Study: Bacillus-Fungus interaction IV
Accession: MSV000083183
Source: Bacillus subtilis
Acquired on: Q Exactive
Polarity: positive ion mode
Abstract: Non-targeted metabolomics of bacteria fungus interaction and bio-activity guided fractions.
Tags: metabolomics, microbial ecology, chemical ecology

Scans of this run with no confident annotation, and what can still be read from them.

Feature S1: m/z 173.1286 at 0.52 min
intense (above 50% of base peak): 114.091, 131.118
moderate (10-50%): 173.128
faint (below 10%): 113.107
[M+H]+ of C8H16N2O2, probably N-(4-acetamidobutyl)acetamide, CC(=O)NCCCCNC(C)=O.
Annotated peaks: 113.107 C6H13N2+ | 114.091 C6H12NO+ (piece *CCCCNC(C)=O) | 131.118 C6H15N2O+ | 173.128 C8H17N2O2+ (precursor)
Candidates for C8H16N2O2 [M+H]+, with the chance of each: 0.77 N-(4-acetamidobutyl)acetamide, CC(=O)NCCCCNC(C)=O | 0.23 something else

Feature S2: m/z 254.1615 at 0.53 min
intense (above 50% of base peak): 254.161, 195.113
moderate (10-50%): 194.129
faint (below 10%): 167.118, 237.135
[M+H]+ of C11H19N5O2; a weak lead is Verpacamide A, NC(N)=NCCCC1NC(=O)C2CCCN2C1=O or something close to it. Class: Carboxylic acids and derivatives.
Annotated peaks: 167.118 C9H15N2O+ | 194.129 C10H16N3O+ | 195.113 C10H15N2O2+ | 237.135 C11H17N4O2+ | 254.161 C11H20N5O2+ (precursor)
Candidates for C11H19N5O2 [M+H]+, with the chance of each: 0.60 Verpacamide A, NC(N)=NCCCC1NC(=O)C2CCCN2C1=O | 0.40 something else

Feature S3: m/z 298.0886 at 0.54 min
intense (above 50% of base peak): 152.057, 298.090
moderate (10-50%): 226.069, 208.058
Composition C11H17NNaO7+; not identified further. A better scan would help confirm this.

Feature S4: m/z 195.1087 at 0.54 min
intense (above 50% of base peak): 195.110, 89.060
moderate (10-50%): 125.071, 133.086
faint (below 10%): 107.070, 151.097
Formula candidates: C5H15N4O4+ (score 0.30, explains 49%). By mass alone: 133.086 C6H13O3+, 89.060 C4H9O2+. Possible markers: 133.086 (polyethylene glycol unit), 89.060 (polyethylene glycol unit).

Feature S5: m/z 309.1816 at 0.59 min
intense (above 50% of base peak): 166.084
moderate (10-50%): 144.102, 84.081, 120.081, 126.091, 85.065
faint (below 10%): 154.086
Tentative composition C16H25N2O4+.
Annotated peaks: 84.081 C5H10N+ | 85.065 C5H9O+ | 120.081 C8H10N+ | 126.091 C7H12NO+ | 144.102 C7H14NO2+ | 154.086 C8H12NO2+

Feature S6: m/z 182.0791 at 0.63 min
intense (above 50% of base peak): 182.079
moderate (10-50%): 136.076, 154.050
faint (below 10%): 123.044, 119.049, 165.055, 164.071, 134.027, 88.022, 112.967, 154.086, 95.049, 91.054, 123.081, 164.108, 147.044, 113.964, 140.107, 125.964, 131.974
Tentative composition C7H13NNaO3+. A better scan would help confirm this.

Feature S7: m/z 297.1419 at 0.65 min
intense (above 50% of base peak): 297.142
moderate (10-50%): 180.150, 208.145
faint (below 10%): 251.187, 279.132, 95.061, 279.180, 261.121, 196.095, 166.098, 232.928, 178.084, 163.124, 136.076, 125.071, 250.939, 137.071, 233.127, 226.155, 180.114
Mass differences fit H2O to 279.132, 2 H2O to 261.121. By mass alone: 166.098 C8H12N3O+, 125.071 C6H9N2O+, 95.061 C5H7N2+.

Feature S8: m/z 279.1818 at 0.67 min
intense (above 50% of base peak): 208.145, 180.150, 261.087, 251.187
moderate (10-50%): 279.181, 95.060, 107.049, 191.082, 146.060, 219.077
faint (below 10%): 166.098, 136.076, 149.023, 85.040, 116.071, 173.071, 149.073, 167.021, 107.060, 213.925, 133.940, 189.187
Tentative composition C14H23N4O2+. Another ion of the same compound would help confirm this.
Annotated peaks: 85.040 C3H5N2O+ | 95.060 C5H7N2+ | 107.049 C7H7O+ | 107.060 C6H7N2+ | 116.071 C5H10NO2+ | 136.076 C8H10NO+ | 146.060 C9H8NO+ | 166.098 C8H12N3O+ | 180.150 C10H18N3+ | 191.082 C10H11N2O2+ | 208.145 C11H18N3O+ | 251.187 C13H23N4O+ | 279.181 C14H23N4O2+ (precursor)

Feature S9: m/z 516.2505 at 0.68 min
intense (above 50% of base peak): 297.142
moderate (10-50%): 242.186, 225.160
Tentative composition C21H35N6O9+. What was isolated is the M+1 isotope of that ion.

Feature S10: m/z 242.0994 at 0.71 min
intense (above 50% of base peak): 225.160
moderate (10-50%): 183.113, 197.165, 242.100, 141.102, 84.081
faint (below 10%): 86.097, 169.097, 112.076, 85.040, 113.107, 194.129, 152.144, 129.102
Composition C9H17NNaO5+; not identified further. Some main peaks are unassigned, so the spectrum may be mixed.

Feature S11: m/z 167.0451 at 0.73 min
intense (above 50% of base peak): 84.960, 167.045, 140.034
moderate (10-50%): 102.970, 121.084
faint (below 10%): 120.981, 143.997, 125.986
Likely formula C7H6N2O3 ([M+H]+, ion C7H7N2O3+).

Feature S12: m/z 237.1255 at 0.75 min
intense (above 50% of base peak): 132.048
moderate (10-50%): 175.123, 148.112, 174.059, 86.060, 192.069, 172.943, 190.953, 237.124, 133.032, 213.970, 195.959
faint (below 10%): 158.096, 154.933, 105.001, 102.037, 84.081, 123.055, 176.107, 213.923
By mass alone: 158.096 C11H12N+, 86.060 C4H8NO+, 84.081 C5H10N+.

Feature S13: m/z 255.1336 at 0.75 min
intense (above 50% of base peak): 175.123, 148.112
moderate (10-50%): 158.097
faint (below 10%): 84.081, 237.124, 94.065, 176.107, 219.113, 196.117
[M+H]+ of C12H18N2O4, probably pyrraline, NC(CCCCn1c(C=O)ccc1CO)C(=O)O.
Annotated peaks: 84.081 C5H10N+ | 94.065 C6H8N+ | 148.112 C10H14N+ | 158.097 C11H12N+ | 175.123 C11H15N2+ | 176.107 C11H14NO+ | 219.113 C12H15N2O2+ | 237.124 C12H17N2O3+
Candidates for C12H18N2O4 [M+H]+, with the chance of each: 0.70 pyrraline, NC(CCCCn1c(C=O)ccc1CO)C(=O)O | 0.04 NC(CCCCc1cc(CO)[nH]c1C=O)C(=O)O | 0.26 something else

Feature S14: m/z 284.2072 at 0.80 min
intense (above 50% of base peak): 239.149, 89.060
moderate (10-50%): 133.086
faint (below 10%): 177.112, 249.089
[M+NH4]+ of C12H26O6; best candidate, uncertain: 3,6,9,12,15-Pentaoxaheptadecan-1-ol, CCOCCOCCOCCOCCOCCO. Class: Organooxygen compounds.
Annotated peaks: 89.060 C4H9O2+ | 133.086 C6H13O3+ | 239.149 C10H23O6+
Candidates for C12H26O6 [M+NH4]+, with the chance of each: 0.54 3,6,9,12,15-Pentaoxaheptadecan-1-ol, CCOCCOCCOCCOCCOCCO | 0.46 something else

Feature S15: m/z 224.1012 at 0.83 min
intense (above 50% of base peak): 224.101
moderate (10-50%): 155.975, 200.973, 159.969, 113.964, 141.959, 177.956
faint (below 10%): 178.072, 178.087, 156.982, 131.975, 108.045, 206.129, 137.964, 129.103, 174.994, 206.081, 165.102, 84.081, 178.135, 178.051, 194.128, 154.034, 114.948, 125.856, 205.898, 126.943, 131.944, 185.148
By mass alone: 165.102 C9H13N2O+, 129.103 C6H13N2O+, 108.045 C6H6NO+, 84.081 C5H10N+.
